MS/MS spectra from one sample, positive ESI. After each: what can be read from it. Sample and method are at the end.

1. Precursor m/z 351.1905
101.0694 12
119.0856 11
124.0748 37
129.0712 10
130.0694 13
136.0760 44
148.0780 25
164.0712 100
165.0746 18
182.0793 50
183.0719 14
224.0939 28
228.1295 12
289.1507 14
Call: Best ion formula, uncertain: C18H27N2O5+. This scan alone may not settle the call. Observed at 166 s.

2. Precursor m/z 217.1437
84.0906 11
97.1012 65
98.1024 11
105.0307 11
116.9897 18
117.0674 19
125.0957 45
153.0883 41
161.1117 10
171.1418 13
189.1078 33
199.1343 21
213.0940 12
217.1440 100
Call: Ion C11H21O4+, likely [M+H]+ of C11H20O4; structure open. Observed at 197 s.

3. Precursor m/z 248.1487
95.0487 7 C6H7O+ loss of C5H15NO4
102.0546 14 C4H8NO2+ loss of C7H14O3
112.0786 9
118.0869 100 C5H12NO2+ loss of C6H10O3
124.0791 7
142.0687 8
142.0877 12
144.0625 16
152.0696 7 C8H10NO2+ loss of C3H12O3
160.0770 6
186.0685 8
202.1053 32
230.1397 24 C11H20NO4+ loss of H2O
248.1470 15 C11H22NO5+ (precursor)
Call: Tentatively CCOC(=O)CCNC(=O)C(O)C(C)(C)CO (C11H21NO5, [M+H]+). Likely class: Carboxylic acids and derivatives. This scan alone may not settle the call. Estimated probability 0.70. Observed at 147 s.
Ranked candidates for C11H21NO5 [M+H]+: CCOC(=O)CCNC(=O)C(O)C(C)(C)CO (70%); something else (30%)

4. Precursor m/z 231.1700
86.0956 39 C5H12N+ loss of C6H11NO3
115.0537 3
130.0625 3
132.1049 5
176.1057 4
177.0362 3
186.1644 3
196.1323 7 C11H18NO2+ loss of H2O + NH3
208.0674 3
214.0724 3
214.1448 100 C11H20NO3+ loss of NH3
215.1496 7
217.8074 3
231.1697 59 C11H23N2O3+ (precursor)
Call: Ion C11H23N2O3+, likely [M+H]+ of C11H22N2O3; structure open. Estimated probability 0.80. Observed at 147 s.

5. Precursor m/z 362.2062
116.0751 28
120.0799 95 C8H10N+
156.0996 16
182.0770 16
201.1428 19
213.1240 47 C10H17N2O3+ loss of C9H11NO
215.1357 100
216.1235 23 C10H18NO4+ loss of C9H10N2
217.1309 49
218.1361 18
245.1286 79 C14H17N2O2+ loss of C5H11NO2
264.1396 29 C18H18NO+ loss of CH10N2O3
360.1879 34
362.2080 57 C19H28N3O4+ (precursor)
Call: Best ion formula, uncertain: C19H28N3O4+. Estimated probability 0.56. Observed at 150 s.
Ranked candidates for C19H27N3O4 [M+H]+: Phe-Pro-Val, CC(C)C(NC(=O)C1CCCN1C(=O)C(N)Cc1ccccc1)C(=O)O (22%); something else (78%)

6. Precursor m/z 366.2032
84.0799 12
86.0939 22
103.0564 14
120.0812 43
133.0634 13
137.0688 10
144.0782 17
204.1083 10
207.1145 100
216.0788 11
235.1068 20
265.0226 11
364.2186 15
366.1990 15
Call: Ion C18H28N3O5+, likely [M+H]+ of C18H27N3O5; structure open. Observed at 154 s.

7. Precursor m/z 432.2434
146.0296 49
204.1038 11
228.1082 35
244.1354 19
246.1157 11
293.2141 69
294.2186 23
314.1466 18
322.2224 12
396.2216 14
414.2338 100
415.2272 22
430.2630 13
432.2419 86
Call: Losses from the precursor: H2O to 414.2338, 2 H2O to 396.2216. No confident formula. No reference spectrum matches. Observed at 185 s.

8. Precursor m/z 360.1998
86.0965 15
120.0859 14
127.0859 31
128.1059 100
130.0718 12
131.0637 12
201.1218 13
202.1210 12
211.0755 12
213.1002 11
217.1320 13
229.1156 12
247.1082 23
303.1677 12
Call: Fragments with one fitting formula: 86.0965 C5H12N+. No confident formula. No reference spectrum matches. Observed at 142 s.

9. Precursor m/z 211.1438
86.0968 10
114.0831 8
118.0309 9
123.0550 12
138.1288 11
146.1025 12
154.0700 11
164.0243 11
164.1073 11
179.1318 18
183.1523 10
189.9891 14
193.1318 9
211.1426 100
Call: Best ion formula, uncertain: C11H19N2O2+. Observed at 144 s.

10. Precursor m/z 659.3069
130.0877 5
148.0741 9
166.0770 8
183.1126 6 C9H15N2O2+
189.1042 5
216.0639 6
217.0686 20
323.1582 8
341.1490 100
342.1470 14
367.1063 7 C21H16N2NaO3+
413.1187 7
415.2301 6
656.3887 12
Call: Ion C34H44N4NaO8+, likely [2M+Na]+ of C17H22N2O4; structure open. Another ion of the same compound would help confirm this. Estimated probability 0.89. Observed at 166 s.
